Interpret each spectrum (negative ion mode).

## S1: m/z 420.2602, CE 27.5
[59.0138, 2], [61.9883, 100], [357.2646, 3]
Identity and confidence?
Best ion formula, uncertain: C20H38NO8-. Estimated probability 0.89.

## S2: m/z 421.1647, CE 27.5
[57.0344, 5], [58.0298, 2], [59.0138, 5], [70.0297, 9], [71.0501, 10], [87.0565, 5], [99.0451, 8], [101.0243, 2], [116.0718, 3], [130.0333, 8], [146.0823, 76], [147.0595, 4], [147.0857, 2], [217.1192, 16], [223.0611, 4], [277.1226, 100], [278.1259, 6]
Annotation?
Ion C17H29N2O8S-, likely [M-H]- of C17H30N2O8S; structure open. Estimated probability 0.93.
Candidates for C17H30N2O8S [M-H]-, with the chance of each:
- COC(=O)CC(SCCNC(=O)CCNC(=O)C(O)C(C)(C)CO)C(=O)OC 8%
- CC(C)(CO)C(O)C(=O)NCCC(=O)NCCSC(=O)CC(O)CCC(=O)O 4%
- none of these 88%
Annotated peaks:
- 217.1192 C9H17N2O4-
- 146.0823 C6H12NO3-
- 130.0333 C5H8NOS-
- 99.0451 C5H7O2-
- 87.0565 C3H7N2O-
- 71.0501 C4H7O-
- 70.0297 C3H4NO-
- 59.0138 C2H3O2-
- 57.0344 C3H5O-

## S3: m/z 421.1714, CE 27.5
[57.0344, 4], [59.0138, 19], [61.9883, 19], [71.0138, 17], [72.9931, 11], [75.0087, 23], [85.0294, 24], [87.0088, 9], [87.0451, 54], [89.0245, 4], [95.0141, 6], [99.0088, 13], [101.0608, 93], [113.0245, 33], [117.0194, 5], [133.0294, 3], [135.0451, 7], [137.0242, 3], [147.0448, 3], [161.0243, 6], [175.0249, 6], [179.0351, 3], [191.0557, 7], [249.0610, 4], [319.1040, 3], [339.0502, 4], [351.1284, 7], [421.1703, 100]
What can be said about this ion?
Fragments with one fitting formula: 113.0245 C5H5O3-, 101.0608 C5H9O2-, 99.0088 C4H3O3-, 95.0141 C5H3O2-, 87.0451 C4H7O2-, 87.0088 C3H3O3-, 85.0294 C4H5O2-, 75.0087 C2H3O3-, 72.9931 C2HO3-, 71.0138 C3H3O2-, 59.0138 C2H3O2-.

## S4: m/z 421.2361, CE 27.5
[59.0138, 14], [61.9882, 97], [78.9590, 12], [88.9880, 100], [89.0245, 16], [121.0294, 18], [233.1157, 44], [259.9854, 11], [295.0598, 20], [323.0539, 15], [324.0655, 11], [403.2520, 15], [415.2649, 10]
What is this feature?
Fragments with one fitting formula: 89.0245 C3H5O3-, 59.0138 C2H3O2-.

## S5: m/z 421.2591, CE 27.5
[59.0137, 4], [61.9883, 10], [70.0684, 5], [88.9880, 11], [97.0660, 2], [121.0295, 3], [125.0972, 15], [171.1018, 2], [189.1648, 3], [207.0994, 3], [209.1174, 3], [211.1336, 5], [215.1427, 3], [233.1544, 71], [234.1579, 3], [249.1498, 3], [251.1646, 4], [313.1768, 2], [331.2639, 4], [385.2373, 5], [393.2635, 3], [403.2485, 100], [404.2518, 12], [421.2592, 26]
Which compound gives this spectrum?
Ion formula C24H37O6-; adduct and structure open.

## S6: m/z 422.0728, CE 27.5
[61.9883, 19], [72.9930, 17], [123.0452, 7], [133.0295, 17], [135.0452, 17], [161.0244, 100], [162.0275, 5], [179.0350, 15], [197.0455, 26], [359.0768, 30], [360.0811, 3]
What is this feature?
Fragments with one fitting formula: 123.0452 C7H7O2-, 72.9930 C2HO3-.

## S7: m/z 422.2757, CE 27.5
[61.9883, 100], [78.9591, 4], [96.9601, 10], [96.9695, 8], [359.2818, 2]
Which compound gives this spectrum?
Formula candidates: C20H40NO8-, score 0.81.

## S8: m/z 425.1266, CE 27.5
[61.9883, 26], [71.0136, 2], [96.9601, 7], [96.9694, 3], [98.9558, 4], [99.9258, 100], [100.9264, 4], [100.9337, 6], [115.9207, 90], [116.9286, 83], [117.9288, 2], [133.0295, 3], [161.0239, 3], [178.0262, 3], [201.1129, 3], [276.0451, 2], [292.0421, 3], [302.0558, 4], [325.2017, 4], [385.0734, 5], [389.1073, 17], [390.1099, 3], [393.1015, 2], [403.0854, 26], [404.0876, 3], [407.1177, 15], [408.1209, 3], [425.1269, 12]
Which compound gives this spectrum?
Neutral losses: H2O to 407.1177, 2 H2O to 389.1073.

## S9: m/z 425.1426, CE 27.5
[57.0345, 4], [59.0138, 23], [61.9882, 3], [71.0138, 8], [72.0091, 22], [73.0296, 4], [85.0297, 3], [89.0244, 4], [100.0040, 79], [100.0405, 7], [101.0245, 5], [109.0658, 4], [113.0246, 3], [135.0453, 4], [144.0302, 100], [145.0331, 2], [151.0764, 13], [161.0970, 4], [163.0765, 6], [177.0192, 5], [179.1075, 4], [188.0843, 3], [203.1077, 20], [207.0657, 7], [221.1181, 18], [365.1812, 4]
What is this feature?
Fragments with one fitting formula: 101.0245 C4H5O3-, 100.0405 C4H6NO2-, 100.0040 C3H2NO3-, 72.0091 C2H2NO2-, 71.0138 C3H3O2-, 59.0138 C2H3O2-.

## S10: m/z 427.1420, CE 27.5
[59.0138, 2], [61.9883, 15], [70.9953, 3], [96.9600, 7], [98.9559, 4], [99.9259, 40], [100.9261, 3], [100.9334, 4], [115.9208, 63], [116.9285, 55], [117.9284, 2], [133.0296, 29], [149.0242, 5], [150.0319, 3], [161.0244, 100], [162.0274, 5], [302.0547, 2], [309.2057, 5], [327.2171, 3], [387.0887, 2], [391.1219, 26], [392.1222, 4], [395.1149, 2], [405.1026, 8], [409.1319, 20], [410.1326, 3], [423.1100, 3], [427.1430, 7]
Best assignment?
Neutral losses: H2O to 409.1319, 2 H2O to 391.1219.

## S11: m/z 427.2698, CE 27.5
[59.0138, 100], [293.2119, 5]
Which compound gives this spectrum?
Ion C23H39O7-, likely [M-H]- of C23H40O7; structure open. Estimated probability 0.75.
Annotated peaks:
- 59.0138 C2H3O2-

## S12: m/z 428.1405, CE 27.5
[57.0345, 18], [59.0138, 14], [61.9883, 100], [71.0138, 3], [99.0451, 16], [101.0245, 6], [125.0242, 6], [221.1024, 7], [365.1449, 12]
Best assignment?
Fragments with one fitting formula: 101.0245 C4H5O3-, 99.0451 C5H7O2-, 59.0138 C2H3O2-, 57.0345 C3H5O-.

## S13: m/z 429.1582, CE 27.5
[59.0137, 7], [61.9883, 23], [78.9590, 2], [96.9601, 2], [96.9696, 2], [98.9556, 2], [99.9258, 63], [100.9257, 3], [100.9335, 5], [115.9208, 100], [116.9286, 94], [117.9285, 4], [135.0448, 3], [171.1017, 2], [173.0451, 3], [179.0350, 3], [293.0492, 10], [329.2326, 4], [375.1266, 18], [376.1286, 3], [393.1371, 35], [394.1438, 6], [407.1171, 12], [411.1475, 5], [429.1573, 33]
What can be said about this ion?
Neutral losses: 3 H2O to 375.1266. Fragments with one fitting formula: 59.0137 C2H3O2-.

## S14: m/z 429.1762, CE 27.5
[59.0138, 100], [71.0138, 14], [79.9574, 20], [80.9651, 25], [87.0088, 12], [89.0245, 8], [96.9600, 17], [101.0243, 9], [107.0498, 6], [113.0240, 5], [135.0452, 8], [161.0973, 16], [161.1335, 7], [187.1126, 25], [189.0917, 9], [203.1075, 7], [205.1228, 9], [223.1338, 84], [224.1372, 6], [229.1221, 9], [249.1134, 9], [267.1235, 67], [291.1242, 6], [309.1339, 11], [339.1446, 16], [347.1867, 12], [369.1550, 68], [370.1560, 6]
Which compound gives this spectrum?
Ion formula C20H29O10-; adduct and structure open.

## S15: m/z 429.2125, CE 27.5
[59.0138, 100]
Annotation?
Best ion formula, uncertain: C21H33O9-. Estimated probability 0.84.
Annotated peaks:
- 59.0138 C2H3O2-

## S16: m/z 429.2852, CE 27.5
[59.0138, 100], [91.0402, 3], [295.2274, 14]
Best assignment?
Ion C23H41O7-, likely [M-H]- of C23H42O7; structure open. Likely class: Fatty Acyls. Estimated probability 0.73.
Annotated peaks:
- 59.0138 C2H3O2-

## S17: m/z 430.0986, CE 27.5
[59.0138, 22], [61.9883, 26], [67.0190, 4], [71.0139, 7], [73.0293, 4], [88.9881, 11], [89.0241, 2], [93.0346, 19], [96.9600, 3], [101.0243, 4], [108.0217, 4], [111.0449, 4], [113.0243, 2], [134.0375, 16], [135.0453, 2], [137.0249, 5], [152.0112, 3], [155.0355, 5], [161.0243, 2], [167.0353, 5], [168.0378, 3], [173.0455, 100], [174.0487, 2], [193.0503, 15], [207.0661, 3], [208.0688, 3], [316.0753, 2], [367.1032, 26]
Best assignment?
Fragments with one fitting formula: 93.0346 C6H5O-, 71.0139 C3H3O2-, 59.0138 C2H3O2-.

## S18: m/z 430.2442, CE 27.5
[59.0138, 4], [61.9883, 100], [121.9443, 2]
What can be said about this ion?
Formula candidates: C21H36NO8-, score 0.78.

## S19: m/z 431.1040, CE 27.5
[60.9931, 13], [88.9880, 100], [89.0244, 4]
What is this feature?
Formula candidates: C14H23O15-, score 0.86; C18H25O8P2-, score 0.11. Under C14H23O15-: fragments: 89.0244 C3H5O3-, 88.9880 C2HO4-, 60.9931 CHO3-.

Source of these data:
Source given for the study: Canna indica
MS platform: Q Exactive
Data set: Reference metabolome of Canna indica, several tissues, redundant spectra removed
